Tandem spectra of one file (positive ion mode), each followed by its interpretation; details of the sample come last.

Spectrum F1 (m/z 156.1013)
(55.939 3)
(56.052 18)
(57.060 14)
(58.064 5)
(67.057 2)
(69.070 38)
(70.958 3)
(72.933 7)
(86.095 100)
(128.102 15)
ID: Composition C8H14NO2+; not identified further. This ion alone may not settle the call. Observed at 7.2 min.

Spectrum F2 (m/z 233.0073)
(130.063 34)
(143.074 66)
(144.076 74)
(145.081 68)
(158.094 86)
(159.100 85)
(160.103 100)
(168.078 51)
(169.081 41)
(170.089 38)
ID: No confident formula. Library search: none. Observed at 6.8 min.

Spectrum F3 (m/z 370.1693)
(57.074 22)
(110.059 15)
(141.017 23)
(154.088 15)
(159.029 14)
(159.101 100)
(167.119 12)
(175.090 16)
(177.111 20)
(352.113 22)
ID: Ion formula probably C14H28NO10+. Observed at 6.9 min.
Peak assignments: m/z 141.017 C6H5O4+ | m/z 154.088 C8H12NO2+ | m/z 159.029 C6H7O5+ | m/z 159.101 C8H15O3+

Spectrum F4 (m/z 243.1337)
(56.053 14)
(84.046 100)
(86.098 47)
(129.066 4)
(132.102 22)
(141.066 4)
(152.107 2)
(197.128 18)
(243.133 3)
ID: Ion formula probably C11H19N2O4+. This ion alone may not settle the call. Observed at 7.2 min.

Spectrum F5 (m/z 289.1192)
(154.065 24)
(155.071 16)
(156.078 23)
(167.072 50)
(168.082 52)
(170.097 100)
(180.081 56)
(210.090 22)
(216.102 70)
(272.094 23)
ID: [M+H]+ of C15H16N2O4; a weak lead is O=C(O)CCC1NC(C(=O)O)Cc2c1[nH]c1ccccc21 or something close to it. Observed at 7.0 min.
Ranked candidates for C15H16N2O4 [M+H]+: O=C(O)CCC1NC(C(=O)O)Cc2c1[nH]c1ccccc21, p=0.37 | O=C(O)CCC1(C(=O)O)NCCc2c1[nH]c1ccccc21, p=0.07 | none of these, p=0.56
Peak assignments: m/z 154.065 C11H8N+ | m/z 155.071 C8H11O3+ | m/z 167.072 C12H9N+• | m/z 168.082 C12H10N+ | m/z 170.097 C12H12N+ | m/z 180.081 C13H10N+ | m/z 210.090 C11H14O4+• | m/z 216.102 C13H14NO2+ (C2H3NO2 lost) | m/z 272.094 C15H14NO4+ (NH3 lost)

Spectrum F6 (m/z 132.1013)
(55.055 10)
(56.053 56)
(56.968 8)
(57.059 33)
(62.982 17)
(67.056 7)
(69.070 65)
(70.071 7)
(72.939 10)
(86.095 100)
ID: Composition C6H14NO2+; not identified further. This scan alone may not settle the call. Observed at 7.1 min.

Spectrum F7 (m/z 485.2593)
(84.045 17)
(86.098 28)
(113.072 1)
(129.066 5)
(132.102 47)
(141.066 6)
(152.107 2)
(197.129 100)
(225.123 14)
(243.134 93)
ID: Ion formula probably C22H37N4O8+. Class: Carboxylic acids and derivatives. Observed at 7.2 min.
Peak assignments: m/z 84.045 C4H6NO+ | m/z 86.098 C5H12N+ | m/z 129.066 C5H9N2O2+ | m/z 132.102 C6H14NO2+ | m/z 141.066 C6H9N2O2+ | m/z 197.129 C10H17N2O2+ | m/z 225.123 C11H17N2O3+ | m/z 243.134 C11H19N2O4+

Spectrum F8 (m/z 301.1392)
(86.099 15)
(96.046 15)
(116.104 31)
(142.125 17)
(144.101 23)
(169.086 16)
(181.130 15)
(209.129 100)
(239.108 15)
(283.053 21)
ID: No confident formula. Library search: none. Observed at 7.0 min.

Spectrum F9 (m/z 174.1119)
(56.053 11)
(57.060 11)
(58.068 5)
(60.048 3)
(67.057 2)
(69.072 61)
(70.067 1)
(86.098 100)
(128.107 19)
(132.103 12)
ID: Composition C8H16NO3+; not identified further. This ion alone may not settle the call. Observed at 7.2 min.

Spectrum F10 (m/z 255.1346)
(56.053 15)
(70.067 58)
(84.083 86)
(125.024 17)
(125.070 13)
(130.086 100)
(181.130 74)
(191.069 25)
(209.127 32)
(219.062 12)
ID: No confident formula. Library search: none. Observed at 6.8 min.

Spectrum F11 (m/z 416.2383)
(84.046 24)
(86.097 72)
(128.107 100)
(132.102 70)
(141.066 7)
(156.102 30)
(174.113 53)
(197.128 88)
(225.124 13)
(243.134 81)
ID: Likely formula C19H33N3O7 ([M+H]+, ion C19H34N3O7+). Observed at 7.2 min.
Peak assignments: m/z 84.046 C4H6NO+ | m/z 86.097 C5H12N+ | m/z 128.107 C7H14NO+ | m/z 132.102 C6H14NO2+ | m/z 141.066 C6H9N2O2+ | m/z 156.102 C8H14NO2+ | m/z 174.113 C8H16NO3+ | m/z 197.128 C10H17N2O2+ | m/z 225.124 C11H17N2O3+ | m/z 243.134 C11H19N2O4+

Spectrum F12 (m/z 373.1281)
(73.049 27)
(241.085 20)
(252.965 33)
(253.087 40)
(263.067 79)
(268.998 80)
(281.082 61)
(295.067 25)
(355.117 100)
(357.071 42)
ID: No confident formula. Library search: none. Observed at 7.0 min.

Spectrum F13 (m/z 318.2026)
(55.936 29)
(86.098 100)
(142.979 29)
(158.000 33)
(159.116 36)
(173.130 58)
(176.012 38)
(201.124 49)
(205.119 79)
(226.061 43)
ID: Ion formula probably C14H28N3O5+. This scan alone may not settle the call. Observed at 6.8 min.

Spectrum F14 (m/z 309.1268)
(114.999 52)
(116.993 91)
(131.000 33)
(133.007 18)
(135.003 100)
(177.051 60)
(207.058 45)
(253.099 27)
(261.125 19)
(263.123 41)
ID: Precursor loses CH2O2 to 263.123, CH4S to 261.125. No confident formula. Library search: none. Observed at 6.9 min.

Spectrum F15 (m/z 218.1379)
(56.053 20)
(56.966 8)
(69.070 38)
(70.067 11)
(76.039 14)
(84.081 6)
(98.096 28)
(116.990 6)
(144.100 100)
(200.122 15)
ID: Composition C10H20NO4+; not identified further. This scan alone may not settle the call. Some main peaks are unassigned, so the spectrum may be mixed. Observed at 7.0 min.

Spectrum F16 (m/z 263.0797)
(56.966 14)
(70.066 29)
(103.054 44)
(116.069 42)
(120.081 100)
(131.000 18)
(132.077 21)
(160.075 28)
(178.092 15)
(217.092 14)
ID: Fragments with one fitting formula: 120.081 C8H10N+, 103.054 C8H7+, 70.066 C4H8N+. Often a marker: 120.081 (phenylalanine immonium), 70.066 (proline immonium); isomers are possible. Candidate ion formulas, none certain: C8H15N4O4S+ (score 0.25, explains 63%). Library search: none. Observed at 6.8 min.

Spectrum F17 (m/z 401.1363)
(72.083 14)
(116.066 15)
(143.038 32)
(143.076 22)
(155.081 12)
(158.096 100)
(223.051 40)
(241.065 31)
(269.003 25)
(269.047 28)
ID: Fragments with one fitting formula: 158.096 C11H12N+. No confident formula. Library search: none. Observed at 6.8 min.

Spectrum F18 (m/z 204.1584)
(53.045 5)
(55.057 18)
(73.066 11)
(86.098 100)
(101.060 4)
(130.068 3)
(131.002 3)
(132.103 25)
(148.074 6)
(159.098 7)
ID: Likely formula C10H21NO3 ([M+H]+, ion C10H22NO3+). This scan alone may not settle the call. Observed at 6.9 min.
Ranked candidates for C10H21NO3 [M+H]+: CC(C)CC(NC(C)(C)CO)C(=O)O (in silico), p=0.10 | 4-hydroxybutyl 2-amino-4-methylpentanoate, CC(C)CC(N)C(=O)OCCCCO, p=0.03 | none of these, p=0.87
Peak assignments: m/z 86.098 C5H12N+

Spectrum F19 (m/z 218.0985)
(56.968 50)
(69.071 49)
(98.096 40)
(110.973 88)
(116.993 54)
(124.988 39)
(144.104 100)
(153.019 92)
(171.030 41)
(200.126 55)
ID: No confident formula. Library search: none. Observed at 6.9 min.

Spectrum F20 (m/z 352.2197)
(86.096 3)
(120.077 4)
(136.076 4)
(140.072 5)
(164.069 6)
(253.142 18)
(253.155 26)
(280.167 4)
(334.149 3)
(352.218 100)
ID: Fragments with one fitting formula: 140.072 C7H10NO2+, 86.096 C5H12N+. No confident formula. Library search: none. Observed at 6.9 min.

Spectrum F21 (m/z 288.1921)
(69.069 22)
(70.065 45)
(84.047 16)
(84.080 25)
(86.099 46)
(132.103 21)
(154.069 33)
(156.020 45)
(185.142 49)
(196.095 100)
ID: Ion formula probably C13H26N3O4+. This spectrum alone may not be enough to confirm it. Observed at 7.2 min.

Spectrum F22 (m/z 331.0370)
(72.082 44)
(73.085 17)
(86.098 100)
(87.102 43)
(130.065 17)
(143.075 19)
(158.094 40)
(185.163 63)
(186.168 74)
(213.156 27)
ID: Fragments with one fitting formula: 130.065 C9H8N+, 86.098 C5H12N+, 72.082 C4H10N+. Often a marker: 130.065 (indole methylene), 86.098 (leucine or isoleucine immonium); isomers are possible. No confident formula. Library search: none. Observed at 6.8 min.

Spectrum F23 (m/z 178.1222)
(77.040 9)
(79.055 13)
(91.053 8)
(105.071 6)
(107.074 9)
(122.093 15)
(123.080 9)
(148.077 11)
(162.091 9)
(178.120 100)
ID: Fragments with one fitting formula: 79.055 C6H7+. No confident formula. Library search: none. Observed at 7.0 min.

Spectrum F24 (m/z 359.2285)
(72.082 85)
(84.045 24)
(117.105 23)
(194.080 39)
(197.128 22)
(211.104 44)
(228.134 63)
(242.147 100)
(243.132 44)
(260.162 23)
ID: Ion formula probably C16H31N4O5+. This spectrum alone may not be enough to confirm it. Observed at 7.1 min.

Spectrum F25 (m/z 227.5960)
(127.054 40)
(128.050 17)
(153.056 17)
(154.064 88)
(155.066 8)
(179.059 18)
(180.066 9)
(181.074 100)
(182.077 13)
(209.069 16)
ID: No confident formula. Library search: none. Observed at 7.2 min.

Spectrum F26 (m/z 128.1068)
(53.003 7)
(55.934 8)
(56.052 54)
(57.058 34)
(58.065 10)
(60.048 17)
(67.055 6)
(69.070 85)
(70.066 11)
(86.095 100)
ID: Composition C7H14NO+; not identified further. Observed at 7.2 min.

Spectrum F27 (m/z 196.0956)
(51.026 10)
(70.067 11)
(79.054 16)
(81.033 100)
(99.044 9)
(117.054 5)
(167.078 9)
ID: Ion formula probably C10H14NO3+. Observed at 6.9 min.
Peak assignments: m/z 79.054 C6H7+ | m/z 81.033 C5H5O+ | m/z 99.044 C5H7O2+ (C5H7NO lost) | m/z 117.054 C5H9O3+ (C5H5N lost)

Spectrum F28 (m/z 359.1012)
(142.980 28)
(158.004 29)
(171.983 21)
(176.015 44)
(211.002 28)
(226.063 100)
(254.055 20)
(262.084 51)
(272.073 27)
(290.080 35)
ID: Likely iron adduct ion: FeC14H25NO6+. Observed at 6.8 min.

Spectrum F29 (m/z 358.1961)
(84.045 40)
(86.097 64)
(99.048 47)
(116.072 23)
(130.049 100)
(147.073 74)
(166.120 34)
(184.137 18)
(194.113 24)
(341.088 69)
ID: Likely formula C16H27N3O6 ([M+H]+, ion C16H28N3O6+). Observed at 6.9 min.

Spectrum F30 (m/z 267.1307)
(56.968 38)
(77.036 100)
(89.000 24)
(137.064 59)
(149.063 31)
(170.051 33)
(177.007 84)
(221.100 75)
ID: Ion formula probably C11H20N2NaO4+. This ion alone may not settle the call. Observed at 7.0 min.

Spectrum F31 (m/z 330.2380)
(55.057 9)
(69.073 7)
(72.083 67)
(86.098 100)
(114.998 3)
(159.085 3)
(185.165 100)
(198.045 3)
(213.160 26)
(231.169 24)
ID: Composition C16H32N3O4+; not identified further. This scan alone may not settle the call. Some main peaks are unassigned, so the spectrum may be mixed. Observed at 6.9 min.

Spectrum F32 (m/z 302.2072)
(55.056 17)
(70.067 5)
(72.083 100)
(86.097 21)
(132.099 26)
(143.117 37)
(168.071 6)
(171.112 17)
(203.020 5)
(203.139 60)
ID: Ion formula probably C14H28N3O4+. This spectrum alone may not be enough to confirm it. Observed at 7.0 min.

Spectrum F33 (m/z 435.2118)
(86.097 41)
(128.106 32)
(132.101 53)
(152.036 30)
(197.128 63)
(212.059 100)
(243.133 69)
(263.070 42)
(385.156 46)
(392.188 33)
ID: Fragments with one fitting formula: 86.097 C5H12N+. Often a marker: 86.097 (leucine or isoleucine immonium); isomers are possible. No confident formula. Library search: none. Observed at 7.2 min.

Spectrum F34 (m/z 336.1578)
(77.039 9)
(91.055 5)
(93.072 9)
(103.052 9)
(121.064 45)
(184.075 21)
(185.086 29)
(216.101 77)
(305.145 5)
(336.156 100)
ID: Fragments with one fitting formula: 91.055 C7H7+, 77.039 C6H5+. No confident formula. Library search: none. Observed at 7.1 min.

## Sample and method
Source given for the study: vinegar
Mass spectrometer: Agilent 5977B,  TripleTOF5600
Material: commercial vinegar
Dataset: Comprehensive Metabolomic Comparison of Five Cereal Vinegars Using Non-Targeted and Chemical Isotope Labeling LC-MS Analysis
